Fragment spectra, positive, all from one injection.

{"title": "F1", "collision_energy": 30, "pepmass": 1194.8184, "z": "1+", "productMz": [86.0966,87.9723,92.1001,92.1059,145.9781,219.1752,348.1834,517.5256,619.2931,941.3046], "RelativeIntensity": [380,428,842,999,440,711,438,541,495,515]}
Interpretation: Tentative composition C73H112NO12+. Some main peaks are unassigned, so the spectrum may be mixed. RT = 207 s

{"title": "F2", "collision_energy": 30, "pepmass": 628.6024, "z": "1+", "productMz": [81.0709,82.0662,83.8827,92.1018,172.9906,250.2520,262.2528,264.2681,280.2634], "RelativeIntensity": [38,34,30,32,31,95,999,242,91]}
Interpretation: A weak lead: Cer 42:3;O2, C42H79NO3, [M+H-H2O]+. Confidence 0.56. RT = 198 s.
Annotated peaks: m/z 280.2634 C18H34NO+ | m/z 262.2528 C18H32N+

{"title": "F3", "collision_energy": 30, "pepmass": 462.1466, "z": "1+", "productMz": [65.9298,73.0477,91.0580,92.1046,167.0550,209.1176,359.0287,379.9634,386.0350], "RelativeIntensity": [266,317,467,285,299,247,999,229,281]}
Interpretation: Likely siloxane background ion. Confidence 0.95. RT = 199 s

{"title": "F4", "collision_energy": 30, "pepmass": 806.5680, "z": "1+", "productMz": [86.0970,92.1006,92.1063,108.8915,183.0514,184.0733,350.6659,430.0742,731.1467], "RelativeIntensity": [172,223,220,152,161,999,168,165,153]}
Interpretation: Ion C46H81NO8P+, likely [M+H]+ of C46H80NO8P; structure open. RT = 216 s

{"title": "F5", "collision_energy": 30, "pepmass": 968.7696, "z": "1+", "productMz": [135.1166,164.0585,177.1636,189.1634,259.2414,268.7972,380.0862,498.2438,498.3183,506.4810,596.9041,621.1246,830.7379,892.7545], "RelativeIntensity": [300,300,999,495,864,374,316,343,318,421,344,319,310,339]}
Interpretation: Tentative composition C63H102NO6+. RT = 225 s

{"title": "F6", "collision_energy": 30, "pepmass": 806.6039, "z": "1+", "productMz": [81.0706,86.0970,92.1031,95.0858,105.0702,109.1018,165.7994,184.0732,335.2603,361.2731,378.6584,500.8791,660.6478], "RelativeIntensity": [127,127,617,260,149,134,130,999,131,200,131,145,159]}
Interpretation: Tentative composition C47H85NO7P+. Confidence 0.80. RT = 194 s.
Annotated peaks: m/z 335.2603 C21H35O3+ | m/z 184.0732 C5H15NO4P+ | m/z 109.1018 C8H13+ | m/z 105.0702 C8H9+ | m/z 95.0858 C7H11+ | m/z 86.0970 C5H12N+ | m/z 81.0706 C6H9+

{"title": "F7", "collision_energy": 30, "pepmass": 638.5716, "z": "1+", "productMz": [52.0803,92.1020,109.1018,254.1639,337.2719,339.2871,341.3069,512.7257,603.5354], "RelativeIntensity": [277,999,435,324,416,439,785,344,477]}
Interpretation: The ion is C39H76NO5+. RT = 198 s

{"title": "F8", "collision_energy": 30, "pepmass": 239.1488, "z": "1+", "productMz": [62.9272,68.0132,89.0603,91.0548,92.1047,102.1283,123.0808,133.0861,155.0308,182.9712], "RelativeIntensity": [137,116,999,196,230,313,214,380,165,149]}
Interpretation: [M+H]+ of C10H22O6; best candidate, uncertain: pentaethylene glycol, OCCOCCOCCOCCOCCO. Confidence 0.57. The spectrum may be mixed. RT = 212 s.
Structure candidates for C10H22O6 [M+H]+, most likely first: 0.57 pentaethylene glycol, OCCOCCOCCOCCOCCO | 0.43 something else
Annotated peaks: m/z 133.0861 C6H13O3+ | m/z 123.0808 C8H11O+ | m/z 91.0548 C7H7+ | m/z 89.0603 C4H9O2+

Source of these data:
Species: Homo sapiens
Instrument: Thermo Q Exactive Orbitrap
Extract: MeOH:MeCN:H2O (5:3:2)
Method: lipidomics, positive mode
Material: cultured CD34+-derived reticulocytes
Dataset: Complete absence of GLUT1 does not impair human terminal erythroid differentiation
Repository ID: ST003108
